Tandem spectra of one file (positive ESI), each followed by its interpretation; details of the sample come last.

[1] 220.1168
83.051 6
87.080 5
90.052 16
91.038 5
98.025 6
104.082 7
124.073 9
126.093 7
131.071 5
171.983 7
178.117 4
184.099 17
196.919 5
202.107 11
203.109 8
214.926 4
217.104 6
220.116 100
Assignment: Tentative composition C9H18NO5+. Observed at 1.3 min.

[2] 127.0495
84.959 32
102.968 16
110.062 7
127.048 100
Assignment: Tentative composition C5H7N2O2+. This scan alone may not settle the call. Observed at 0.6 min.

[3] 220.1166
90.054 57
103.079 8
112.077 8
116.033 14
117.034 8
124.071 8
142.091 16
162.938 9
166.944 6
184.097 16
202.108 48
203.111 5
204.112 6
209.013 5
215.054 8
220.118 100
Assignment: Ion formula C9H18NO5+; adduct and structure open. This scan alone may not settle the call. Observed at 1.3 min.

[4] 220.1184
85.066 6
90.055 53 C3H8NO2+
91.062 9
95.053 10
98.024 13 C4H4NO2+
100.039 13 C4H6NO2+
103.075 11 C5H11O2+ (piece *C(O)C(C)(C)CO)
116.033 10 C4H6NO3+ (piece *C(=O)NCCC(=O)O)
146.903 6
155.062 5
160.100 9
174.109 5
178.995 5
184.095 14
202.109 33
203.103 4
218.108 7
220.117 100 precursor
Assignment: [M+H]+ of C9H17NO5, probably pantothenic acid, CC(C)(CO)C(O)C(=O)NCCC(=O)O. This scan alone may not settle the call. Observed at 1.3 min.
Structure candidates for C9H17NO5 [M+H]+, most likely first: 87% pantothenic acid, CC(C)(CO)C(O)C(=O)NCCC(=O)O; 13% none of these

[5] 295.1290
84.042 14
87.037 4
120.080 34 C8H10N+
166.087 100 C9H12NO2+
186.095 14
195.009 5
202.125 5
208.908 6
232.096 14 C13H14NO3+ (loss of CH5NO2)
235.002 5
254.908 5
255.087 5
259.198 5
264.031 5
278.138 5
279.112 7
293.150 7
295.127 33 precursor
Assignment: Tentatively Glutamylphenylalanine, NC(CCC(=O)NC(Cc1ccccc1)C(=O)O)C(=O)O (C14H18N2O5, [M+H]+). Class: Carboxylic acids and derivatives. Observed at 2.3 min.
Structure candidates for C14H18N2O5 [M+H]+, most likely first: 61% Glutamylphenylalanine, NC(CCC(=O)NC(Cc1ccccc1)C(=O)O)C(=O)O; 3% 4-amino-4-[(1-carboxy-2-phenylethyl)carbamoyl]butanoic acid, NC(CCC(=O)O)C(=O)NC(Cc1ccccc1)C(=O)O; 36% none of these

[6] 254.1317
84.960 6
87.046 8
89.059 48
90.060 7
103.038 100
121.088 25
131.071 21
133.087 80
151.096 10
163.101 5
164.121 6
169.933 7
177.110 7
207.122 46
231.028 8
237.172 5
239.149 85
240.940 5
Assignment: No confident formula. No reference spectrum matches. Observed at 2.2 min.

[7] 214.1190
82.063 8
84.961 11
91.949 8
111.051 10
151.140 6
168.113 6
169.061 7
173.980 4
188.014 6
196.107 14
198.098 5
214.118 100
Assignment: Tentative composition C9H16N3O3+. Observed at 0.6 min.

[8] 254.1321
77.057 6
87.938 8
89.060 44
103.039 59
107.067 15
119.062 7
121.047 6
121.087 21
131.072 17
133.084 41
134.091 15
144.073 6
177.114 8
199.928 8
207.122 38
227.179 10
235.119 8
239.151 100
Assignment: Probably not a sample metabolite as such: magnesium adduct ion, MgC8H21N3O3Na+. Observed at 2.2 min.

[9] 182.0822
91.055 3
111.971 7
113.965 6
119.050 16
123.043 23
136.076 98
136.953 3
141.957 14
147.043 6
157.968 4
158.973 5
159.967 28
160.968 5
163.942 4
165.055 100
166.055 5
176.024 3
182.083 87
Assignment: Mass differences fit NH3 to 165.055, CH2O2 to 136.076. Ranked ion formulas (unconfirmed): C9H12NO3+ (score 0.78, explains 50%). Top candidate: [M+H]+ of C9H11NO3. Under C9H12NO3+: fragment formulas: 165.055 C9H9O3+, 147.043 C9H7O2+, 136.076 C8H10NO+, 123.043 C7H7O2+, 119.050 C8H7O+. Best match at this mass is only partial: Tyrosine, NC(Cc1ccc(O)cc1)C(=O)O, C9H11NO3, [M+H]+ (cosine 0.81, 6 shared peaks). Observed at 0.6 min.

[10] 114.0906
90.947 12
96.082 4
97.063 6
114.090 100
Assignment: Tentative composition C6H12NO+. This scan alone may not settle the call. Observed at 1.9 min.

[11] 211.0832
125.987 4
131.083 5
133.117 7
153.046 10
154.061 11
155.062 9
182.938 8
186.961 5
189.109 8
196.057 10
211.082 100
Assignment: Tentatively 1,3,7-trimethyluric acid, Cn1c(=O)c2c(nc(O)n2C)n(C)c1=O (C8H10N4O3, [M+H]+). Observed at 2.2 min.

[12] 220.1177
77.038 5 C6H5+
83.085 4 C6H11+
85.101 4 C6H13+
90.056 20 C3H8NO2+
98.022 6
104.079 3
109.102 2 C8H13+
116.030 3
154.081 4
166.089 3
178.948 3
184.059 4
184.096 5 C9H14NO3+ (loss of 2 H2O)
185.101 3
202.106 16 C9H16NO4+ (loss of H2O)
209.033 3
220.116 100 precursor
Assignment: Ion C9H18NO5+, likely [M+H]+ of C9H17NO5; structure open. Observed at 1.3 min.
Structure candidates for C9H17NO5 [M+H]+, most likely first: 43% pantothenic acid, CC(C)(CO)C(O)C(=O)NCCC(=O)O; 57% none of these

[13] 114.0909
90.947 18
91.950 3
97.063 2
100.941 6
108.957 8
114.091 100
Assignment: Likely inorganic or metal-containing ion. Observed at 1.9 min.

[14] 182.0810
87.043 5
97.060 5
97.966 7
111.971 5
113.962 19
115.980 7
119.051 6
123.044 10 C7H7O2+ (loss of C2H5NO)
136.075 100 C8H10NO+ tyrosine immonium
139.083 5
141.958 40
147.065 6
157.974 5
158.974 14
159.967 20
160.012 6
165.055 75 C9H9O3+ (loss of NH3)
182.080 84 precursor
Assignment: [M+H]+ of C9H11NO3, probably Tyrosine, NC(Cc1ccc(O)cc1)C(=O)O. This scan alone may not settle the call. Observed at 0.5 min.
Structure candidates for C9H11NO3 [M+H]+, most likely first: 77% Tyrosine, NC(Cc1ccc(O)cc1)C(=O)O; 23% none of these

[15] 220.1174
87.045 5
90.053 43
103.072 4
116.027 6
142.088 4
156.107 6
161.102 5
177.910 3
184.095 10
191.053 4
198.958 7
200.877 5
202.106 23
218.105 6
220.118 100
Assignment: Ion formula C9H18NO5+; adduct and structure open. This scan alone may not settle the call. Observed at 1.3 min.

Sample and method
Source: Homo sapiens
Instrument: maXis
Study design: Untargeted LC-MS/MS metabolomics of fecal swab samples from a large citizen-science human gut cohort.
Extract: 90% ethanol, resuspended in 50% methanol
Material: feces
Clinical group: unhealthy (not otherwise specified)
Dataset: AmericanGut3K dataset
